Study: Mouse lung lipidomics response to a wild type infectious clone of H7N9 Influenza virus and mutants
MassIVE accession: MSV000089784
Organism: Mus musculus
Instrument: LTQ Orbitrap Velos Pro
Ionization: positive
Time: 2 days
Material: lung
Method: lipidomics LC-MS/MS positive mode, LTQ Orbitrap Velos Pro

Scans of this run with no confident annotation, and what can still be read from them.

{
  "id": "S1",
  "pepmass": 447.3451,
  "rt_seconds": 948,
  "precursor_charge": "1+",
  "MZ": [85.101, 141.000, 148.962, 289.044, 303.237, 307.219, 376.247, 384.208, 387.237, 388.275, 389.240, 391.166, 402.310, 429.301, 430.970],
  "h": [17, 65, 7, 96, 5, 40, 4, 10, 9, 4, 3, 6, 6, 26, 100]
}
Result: Tentative composition C28H47O4+. Some main peaks are unassigned, so the spectrum may be mixed.

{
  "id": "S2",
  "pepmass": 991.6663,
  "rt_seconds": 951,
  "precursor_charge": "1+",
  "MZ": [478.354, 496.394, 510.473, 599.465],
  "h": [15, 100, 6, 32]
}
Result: The ion is C48H101N2O14P2+. A better scan would help confirm this.

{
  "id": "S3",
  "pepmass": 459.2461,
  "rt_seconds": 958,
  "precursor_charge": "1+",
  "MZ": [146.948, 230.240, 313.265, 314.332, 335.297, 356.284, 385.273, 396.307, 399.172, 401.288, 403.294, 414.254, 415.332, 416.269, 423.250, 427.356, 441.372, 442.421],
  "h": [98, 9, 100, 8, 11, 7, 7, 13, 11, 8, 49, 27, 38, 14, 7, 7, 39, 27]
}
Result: Tentative composition C21H41NaO7P+. A better scan would help confirm this.

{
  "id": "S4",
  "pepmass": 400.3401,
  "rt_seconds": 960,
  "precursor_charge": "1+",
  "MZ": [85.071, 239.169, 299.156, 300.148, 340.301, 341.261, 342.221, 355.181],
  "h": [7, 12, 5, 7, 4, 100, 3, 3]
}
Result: The ion is C23H46NO4+. Some main peaks are unassigned, so the spectrum may be mixed.

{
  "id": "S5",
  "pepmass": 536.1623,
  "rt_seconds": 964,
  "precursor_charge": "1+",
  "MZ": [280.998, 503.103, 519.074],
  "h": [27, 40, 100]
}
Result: Reads as siloxane background ion. A better scan would help confirm this.

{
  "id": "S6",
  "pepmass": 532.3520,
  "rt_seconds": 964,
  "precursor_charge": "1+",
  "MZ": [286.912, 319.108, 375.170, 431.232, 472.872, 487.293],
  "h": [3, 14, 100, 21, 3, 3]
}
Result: Candidate ion formulas, none certain: C31H51NO4P+ (score 0.28, explains 68%).

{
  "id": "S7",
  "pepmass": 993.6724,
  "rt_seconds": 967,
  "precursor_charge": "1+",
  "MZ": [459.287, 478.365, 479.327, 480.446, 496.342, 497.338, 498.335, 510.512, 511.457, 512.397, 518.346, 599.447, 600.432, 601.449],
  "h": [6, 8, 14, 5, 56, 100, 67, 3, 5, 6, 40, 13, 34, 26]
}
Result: Tentative composition C48H101N2O14P2+. The selected precursor is its M+2 isotope peak.

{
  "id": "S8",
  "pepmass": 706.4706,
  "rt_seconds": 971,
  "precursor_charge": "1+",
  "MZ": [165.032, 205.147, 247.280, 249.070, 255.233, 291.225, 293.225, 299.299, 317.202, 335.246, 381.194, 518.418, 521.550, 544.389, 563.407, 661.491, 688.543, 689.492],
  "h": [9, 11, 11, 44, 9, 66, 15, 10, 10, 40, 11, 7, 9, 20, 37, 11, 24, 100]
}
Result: Tentative composition C36H68NO12+. A better scan would help confirm this. Some main peaks are unassigned, so the spectrum may be mixed.

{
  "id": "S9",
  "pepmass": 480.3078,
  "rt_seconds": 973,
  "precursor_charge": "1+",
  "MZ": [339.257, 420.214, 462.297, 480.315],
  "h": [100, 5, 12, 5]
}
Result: Tentative composition C23H47NO7P+. A better scan would help confirm this. Some main peaks are unassigned, so the spectrum may be mixed.

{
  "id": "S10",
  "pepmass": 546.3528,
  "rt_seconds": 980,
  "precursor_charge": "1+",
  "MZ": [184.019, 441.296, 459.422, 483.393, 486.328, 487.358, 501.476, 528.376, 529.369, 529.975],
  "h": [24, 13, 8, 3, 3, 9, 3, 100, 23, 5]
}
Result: The ion is C28H53NO7P+. A better scan would help confirm this. Some main peaks are unassigned, so the spectrum may be mixed.

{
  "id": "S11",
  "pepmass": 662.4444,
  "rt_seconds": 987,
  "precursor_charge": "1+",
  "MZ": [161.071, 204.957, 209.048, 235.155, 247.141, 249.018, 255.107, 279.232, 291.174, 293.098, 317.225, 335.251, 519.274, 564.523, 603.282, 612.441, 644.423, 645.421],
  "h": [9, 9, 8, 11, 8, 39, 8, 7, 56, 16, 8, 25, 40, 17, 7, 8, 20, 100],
  "annotation": ["", "", "", "C14H21NO2+•", "", "", "C9H19O8+", "C18H31O2+", "C21H23O+", "", "C24H29+", "", "", "", "", "", "", "C34H61O11+ loss of NH3"]
}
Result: Tentatively CCCCCCCCCc1ccc(OCCOCCOCCOCCOCCOCCOCCOCCOCC(=O)OC)cc1 or a related isomer (C34H60O11, [M+NH4]+). Likely class: Phenol ethers. A better scan would help confirm this.
Ranked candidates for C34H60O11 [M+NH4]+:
- CCCCCCCCCc1ccc(OCCOCCOCCOCCOCCOCCOCCOCCOCC(=O)OC)cc1 (0.37)
- CCCCCCCCCc1ccc(OCCOCCOCCOCCOCCOCCOCCOCCOCCC(=O)O)cc1 (0.15)
- something else (0.48)

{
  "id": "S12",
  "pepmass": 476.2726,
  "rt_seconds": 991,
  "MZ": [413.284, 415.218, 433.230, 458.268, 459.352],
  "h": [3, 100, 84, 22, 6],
  "annotation": ["", "C19H37NaO6P+ loss of C2H7NO", "C19H39NaO7P+ loss of C2H5N", "", ""]
}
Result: Probably LPE 16:0, C21H44NO7P, as [M+Na]+.

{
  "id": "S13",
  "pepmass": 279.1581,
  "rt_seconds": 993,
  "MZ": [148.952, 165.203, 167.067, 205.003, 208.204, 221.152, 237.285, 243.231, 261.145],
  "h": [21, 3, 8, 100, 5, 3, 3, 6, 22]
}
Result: The ion is C16H23O4+. A better scan would help confirm this. Some main peaks are unassigned, so the spectrum may be mixed.

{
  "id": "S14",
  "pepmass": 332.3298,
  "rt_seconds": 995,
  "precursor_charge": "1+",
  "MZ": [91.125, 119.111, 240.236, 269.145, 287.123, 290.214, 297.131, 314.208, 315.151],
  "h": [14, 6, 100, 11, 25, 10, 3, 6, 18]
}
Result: Tentative composition C23H42N+. A better scan would help confirm this.

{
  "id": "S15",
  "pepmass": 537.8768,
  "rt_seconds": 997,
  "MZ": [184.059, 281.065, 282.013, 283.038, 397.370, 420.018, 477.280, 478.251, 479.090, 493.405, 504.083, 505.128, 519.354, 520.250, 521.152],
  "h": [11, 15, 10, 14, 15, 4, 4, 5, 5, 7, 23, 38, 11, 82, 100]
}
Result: Reads as inorganic or metal-containing ion. A better scan would help confirm this.
